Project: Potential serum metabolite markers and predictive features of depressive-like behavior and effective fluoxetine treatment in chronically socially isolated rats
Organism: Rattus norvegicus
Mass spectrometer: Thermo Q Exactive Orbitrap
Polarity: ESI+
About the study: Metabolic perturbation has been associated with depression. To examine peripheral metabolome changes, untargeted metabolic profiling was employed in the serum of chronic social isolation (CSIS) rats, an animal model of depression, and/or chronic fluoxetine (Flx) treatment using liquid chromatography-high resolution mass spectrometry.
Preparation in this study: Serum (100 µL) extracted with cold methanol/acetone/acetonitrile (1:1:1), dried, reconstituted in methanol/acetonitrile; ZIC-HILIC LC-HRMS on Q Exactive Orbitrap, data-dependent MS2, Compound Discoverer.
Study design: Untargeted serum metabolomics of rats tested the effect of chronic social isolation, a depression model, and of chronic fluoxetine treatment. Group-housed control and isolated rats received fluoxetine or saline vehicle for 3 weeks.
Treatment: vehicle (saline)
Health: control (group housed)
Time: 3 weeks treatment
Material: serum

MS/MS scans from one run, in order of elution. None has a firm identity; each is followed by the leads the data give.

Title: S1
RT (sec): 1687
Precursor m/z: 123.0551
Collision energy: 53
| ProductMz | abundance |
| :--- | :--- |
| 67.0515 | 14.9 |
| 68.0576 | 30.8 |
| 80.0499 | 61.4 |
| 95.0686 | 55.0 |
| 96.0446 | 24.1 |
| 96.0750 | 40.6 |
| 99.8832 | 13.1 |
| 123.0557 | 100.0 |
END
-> Best structure, with high confidence: Nicotinamide, NC(=O)c1cccnc1 (C6H6N2O, [M+H]+). The spectrum may be mixed.

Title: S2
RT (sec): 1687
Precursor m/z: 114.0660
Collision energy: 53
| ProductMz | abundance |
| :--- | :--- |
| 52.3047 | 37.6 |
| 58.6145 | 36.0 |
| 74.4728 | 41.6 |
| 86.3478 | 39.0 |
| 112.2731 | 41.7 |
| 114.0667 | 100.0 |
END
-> Ion formula C4H8N3O+; adduct and structure open. This scan alone may not settle the call. The spectrum may be mixed.

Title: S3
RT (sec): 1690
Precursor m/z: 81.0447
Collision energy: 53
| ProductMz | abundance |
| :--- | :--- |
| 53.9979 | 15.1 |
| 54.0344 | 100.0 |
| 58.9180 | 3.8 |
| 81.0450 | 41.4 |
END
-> Ion C4H5N2+, likely [M+H]+ of C4H4N2; structure open.
Possible structures for C4H4N2 [M+H]+ (probability): Pyrimidine, c1cncnc1: 0.37; Pyrazine, c1cnccn1: 0.21; Pyridazine, c1ccnnc1: 0.07; not listed: 0.35
Peak formulas, by exact mass: 81.0450 = C4H5N2+ (precursor); 54.0344 = C3H4N+ (HCN lost)

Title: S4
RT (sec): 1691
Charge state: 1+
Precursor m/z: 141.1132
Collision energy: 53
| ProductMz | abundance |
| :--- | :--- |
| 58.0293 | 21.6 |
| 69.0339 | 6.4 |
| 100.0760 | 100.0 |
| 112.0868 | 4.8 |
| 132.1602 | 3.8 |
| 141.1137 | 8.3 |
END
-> Tentative composition C6H13N4+. Much of the strong signal is not assigned to this ion.

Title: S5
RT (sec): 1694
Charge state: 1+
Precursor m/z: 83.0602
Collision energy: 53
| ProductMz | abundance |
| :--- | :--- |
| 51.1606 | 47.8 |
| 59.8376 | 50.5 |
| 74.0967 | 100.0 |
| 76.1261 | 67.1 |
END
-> Ion formula C4H7N2+; adduct and structure open. This scan alone may not settle the call. Much of the strong signal is not assigned to this ion.

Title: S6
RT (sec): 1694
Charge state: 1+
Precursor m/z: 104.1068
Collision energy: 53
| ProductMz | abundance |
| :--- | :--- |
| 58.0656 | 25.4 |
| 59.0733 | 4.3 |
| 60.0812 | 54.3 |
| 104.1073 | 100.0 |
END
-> [M]+ of C5H14NO; best candidate, uncertain: Choline, C[N+](C)(C)CCO. Class: Organonitrogen compounds.
Possible structures for C5H14NO [M]+ (probability): Choline, C[N+](C)(C)CCO: 0.67; not listed: 0.33
Peak formulas, by exact mass: 104.1073 = C5H14NO+ (precursor); 60.0812 = C3H10N+ (C2H4O lost); 58.0656 = C3H8N+ (C2H6O lost)

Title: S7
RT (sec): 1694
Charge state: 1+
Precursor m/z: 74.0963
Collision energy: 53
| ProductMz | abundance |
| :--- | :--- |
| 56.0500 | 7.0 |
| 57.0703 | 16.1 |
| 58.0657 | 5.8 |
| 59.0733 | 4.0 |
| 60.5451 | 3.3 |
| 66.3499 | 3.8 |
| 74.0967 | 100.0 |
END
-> Ion formula C4H12N+; adduct and structure open.
Possible structures (probability): Tetramethylammonium, C[N+](C)(C)C as [M]+: 0.30; N,N-Dimethylethylamine, CCN(C)C as [M+H]+: 0.09; not listed: 0.61
Peak formulas, by exact mass: 74.0967 = C4H12N+ (precursor); 58.0657 = C3H8N+ (CH4 lost); 57.0703 = C4H9+ (NH3 lost)

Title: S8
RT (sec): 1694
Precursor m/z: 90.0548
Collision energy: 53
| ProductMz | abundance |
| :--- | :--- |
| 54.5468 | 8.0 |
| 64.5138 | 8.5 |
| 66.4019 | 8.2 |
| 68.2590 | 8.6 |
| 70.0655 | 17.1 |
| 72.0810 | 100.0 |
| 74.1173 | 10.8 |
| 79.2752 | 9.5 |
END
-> Ion formula C3H8NO2+; adduct and structure open. Much of the strong signal is not assigned to this ion.

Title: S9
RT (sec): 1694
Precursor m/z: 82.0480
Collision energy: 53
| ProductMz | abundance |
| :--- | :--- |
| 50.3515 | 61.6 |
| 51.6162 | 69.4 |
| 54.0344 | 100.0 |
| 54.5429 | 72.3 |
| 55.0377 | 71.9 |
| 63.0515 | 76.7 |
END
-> Ion formula C4H5N2+; adduct and structure open. What was isolated is the M+1 isotope of that ion.

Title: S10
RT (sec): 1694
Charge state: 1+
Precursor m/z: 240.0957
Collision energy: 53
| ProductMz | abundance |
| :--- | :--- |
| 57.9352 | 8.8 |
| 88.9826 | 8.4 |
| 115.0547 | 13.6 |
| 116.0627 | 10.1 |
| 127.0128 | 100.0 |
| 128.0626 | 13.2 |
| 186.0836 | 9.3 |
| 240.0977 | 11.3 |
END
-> Ion formula C13H17ClNO+; adduct and structure open. What was isolated is the M+2 isotope of that ion.

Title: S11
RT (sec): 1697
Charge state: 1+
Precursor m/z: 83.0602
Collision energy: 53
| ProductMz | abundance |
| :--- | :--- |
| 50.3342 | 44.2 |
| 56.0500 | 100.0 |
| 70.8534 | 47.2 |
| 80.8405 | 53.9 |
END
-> Ion formula C4H7N2+; adduct and structure open. This scan alone may not settle the call. Much of the strong signal is not assigned to this ion.

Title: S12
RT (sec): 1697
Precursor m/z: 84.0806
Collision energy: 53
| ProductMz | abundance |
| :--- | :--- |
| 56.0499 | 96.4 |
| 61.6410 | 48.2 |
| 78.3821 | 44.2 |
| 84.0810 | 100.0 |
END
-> Ion C5H10N+, likely [M+H]+ of C5H9N; structure open. This scan alone may not settle the call. The spectrum may be mixed.
Possible structures for C5H9N [M+H]+ (probability): Pentanenitrile, CCCCC#N: 0.29; 2-Methylbutyronitrile, CCC(C)C#N: 0.05; 1-methyl-1-azaspiro[2.2]pentane, CN1CC12CC2: 0.03; not listed: 0.63
Peak formulas, by exact mass: 84.0810 = C5H10N+ (precursor); 56.0499 = C3H6N+ (C2H4 lost)

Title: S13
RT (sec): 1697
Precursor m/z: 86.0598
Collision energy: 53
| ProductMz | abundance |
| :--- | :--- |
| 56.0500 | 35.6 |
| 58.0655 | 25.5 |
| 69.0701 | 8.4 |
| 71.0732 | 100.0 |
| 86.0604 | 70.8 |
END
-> Ion C4H8NO+, likely [M+H]+ of C4H7NO; structure open.

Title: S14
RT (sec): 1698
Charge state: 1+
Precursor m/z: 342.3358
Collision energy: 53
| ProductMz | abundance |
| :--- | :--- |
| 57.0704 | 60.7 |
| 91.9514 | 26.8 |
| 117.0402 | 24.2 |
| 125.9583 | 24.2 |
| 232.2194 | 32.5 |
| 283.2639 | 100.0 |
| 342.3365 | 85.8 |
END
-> [M]+ of C21H44NO2; a weak lead is hexadecanoylcholine, CCCCCCCCCCCCCCCC(=O)OCC[N+](C)(C)C or something close to it.
Possible structures for C21H44NO2 [M]+ (probability): hexadecanoylcholine, CCCCCCCCCCCCCCCC(=O)OCC[N+](C)(C)C: 0.36; not listed: 0.64
Peak formulas, by exact mass: 342.3365 = C21H44NO2+ (precursor); 283.2639 = C18H35O2+ (C3H9N lost); 57.0704 = C4H9+

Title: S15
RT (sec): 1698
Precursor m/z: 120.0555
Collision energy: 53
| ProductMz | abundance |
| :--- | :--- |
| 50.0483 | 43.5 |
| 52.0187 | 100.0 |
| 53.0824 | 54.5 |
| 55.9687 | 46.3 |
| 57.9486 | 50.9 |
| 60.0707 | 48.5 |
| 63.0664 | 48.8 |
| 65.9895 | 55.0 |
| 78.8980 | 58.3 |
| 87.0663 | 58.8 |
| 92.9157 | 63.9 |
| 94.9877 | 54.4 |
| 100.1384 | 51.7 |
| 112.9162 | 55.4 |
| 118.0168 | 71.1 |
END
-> Tentative composition C6H6N3+. Much of the strong signal is not assigned to this ion.

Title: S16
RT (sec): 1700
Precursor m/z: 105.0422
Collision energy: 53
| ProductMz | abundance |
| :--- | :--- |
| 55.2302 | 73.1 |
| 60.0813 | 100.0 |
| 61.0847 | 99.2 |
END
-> Ion formula C4H6N2Na+; adduct and structure open. This ion alone may not settle the call.

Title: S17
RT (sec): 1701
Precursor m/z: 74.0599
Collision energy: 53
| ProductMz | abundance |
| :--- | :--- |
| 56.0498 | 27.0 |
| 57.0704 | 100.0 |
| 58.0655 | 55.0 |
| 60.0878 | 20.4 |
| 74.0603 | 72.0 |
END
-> Ion formula C3H8NO+; adduct and structure open. The spectrum may be mixed.

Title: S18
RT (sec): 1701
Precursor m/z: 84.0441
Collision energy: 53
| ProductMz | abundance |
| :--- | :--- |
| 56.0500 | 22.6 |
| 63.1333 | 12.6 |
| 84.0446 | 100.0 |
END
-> Ion formula C4H6NO+; adduct and structure open. This scan alone may not settle the call. The spectrum may be mixed.
Peak formulas, by exact mass: 84.0446 = C4H6NO+ (precursor); 56.0500 = C3H6N+ (CO lost)

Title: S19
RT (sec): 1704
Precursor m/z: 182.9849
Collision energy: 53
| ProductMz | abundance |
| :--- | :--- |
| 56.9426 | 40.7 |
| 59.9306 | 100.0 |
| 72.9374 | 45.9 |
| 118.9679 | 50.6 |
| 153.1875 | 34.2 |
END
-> Reads as inorganic or metal-containing ion.

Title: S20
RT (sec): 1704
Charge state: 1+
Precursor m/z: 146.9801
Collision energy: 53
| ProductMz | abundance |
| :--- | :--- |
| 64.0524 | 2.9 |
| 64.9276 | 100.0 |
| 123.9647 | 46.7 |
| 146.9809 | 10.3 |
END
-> Reads as inorganic or metal-containing ion. This scan alone may not settle the call.

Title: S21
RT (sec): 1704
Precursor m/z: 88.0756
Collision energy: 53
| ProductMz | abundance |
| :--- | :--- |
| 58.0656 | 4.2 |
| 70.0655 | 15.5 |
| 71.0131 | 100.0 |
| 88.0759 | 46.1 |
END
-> Ion C4H10NO+, likely [M+H]+ of C4H9NO; structure open. Much of the strong signal is not assigned to this ion. The spectrum may be mixed.

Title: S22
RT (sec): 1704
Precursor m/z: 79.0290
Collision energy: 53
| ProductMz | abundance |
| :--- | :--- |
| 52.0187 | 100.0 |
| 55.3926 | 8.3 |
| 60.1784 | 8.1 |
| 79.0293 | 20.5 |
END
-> Ion C4H3N2+, likely [M+H]+ of C4H2N2; structure open. This scan alone may not settle the call.
Peak formulas, by exact mass: 79.0293 = C4H3N2+ (precursor); 52.0187 = C3H2N+ (HCN lost)

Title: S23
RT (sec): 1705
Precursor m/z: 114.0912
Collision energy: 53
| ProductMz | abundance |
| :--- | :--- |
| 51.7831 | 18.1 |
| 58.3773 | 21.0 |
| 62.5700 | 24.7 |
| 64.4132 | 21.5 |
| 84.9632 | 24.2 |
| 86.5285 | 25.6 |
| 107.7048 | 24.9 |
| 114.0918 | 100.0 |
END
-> Ion formula C6H12NO+; adduct and structure open. This scan alone may not settle the call. Much of the strong signal is not assigned to this ion.

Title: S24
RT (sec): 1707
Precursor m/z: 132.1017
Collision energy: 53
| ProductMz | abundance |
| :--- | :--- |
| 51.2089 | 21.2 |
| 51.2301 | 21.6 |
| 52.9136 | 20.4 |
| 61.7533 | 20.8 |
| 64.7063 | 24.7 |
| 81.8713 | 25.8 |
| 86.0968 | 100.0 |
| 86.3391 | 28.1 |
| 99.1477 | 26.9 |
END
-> Ion C6H14NO2+, likely [M+H]+ of C6H13NO2; structure open. Much of the strong signal is not assigned to this ion.

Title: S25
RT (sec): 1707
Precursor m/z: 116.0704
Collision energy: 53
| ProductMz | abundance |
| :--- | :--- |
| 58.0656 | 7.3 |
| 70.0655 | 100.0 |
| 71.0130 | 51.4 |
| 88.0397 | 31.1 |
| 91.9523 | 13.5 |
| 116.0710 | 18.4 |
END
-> [M+H]+ of C5H9NO2; best candidate, uncertain: Proline, O=C(O)C1CCCN1.
Possible structures for C5H9NO2 [M+H]+ (probability): Proline, O=C(O)C1CCCN1: 0.59; not listed: 0.41
Peak formulas, by exact mass: 116.0710 = C5H10NO2+ (precursor); 88.0397 = C3H6NO2+ (C2H4 lost); 71.0130 = C3H3O2+ (C2H7N lost); 70.0655 = C4H8N+ (CH2O2 lost); 58.0656 = C3H8N+ (C2H2O2 lost)
